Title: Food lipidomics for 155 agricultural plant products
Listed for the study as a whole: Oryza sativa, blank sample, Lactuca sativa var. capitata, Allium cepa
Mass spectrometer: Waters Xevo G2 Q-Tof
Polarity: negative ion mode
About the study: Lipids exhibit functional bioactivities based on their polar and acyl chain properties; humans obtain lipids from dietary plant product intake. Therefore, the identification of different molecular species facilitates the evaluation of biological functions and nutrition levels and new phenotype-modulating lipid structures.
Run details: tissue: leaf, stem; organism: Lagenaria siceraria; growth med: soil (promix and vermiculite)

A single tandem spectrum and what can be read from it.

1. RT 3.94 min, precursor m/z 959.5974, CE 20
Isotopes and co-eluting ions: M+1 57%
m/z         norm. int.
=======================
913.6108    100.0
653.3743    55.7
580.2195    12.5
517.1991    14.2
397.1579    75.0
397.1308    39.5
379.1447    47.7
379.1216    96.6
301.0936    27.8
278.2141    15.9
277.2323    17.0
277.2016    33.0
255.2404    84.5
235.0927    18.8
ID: Ion formula probably C50H88O15P-. A better scan would help confirm this.
Assigned peaks: 277.2016: C14H29O5-; 301.0936: C13H17O8-
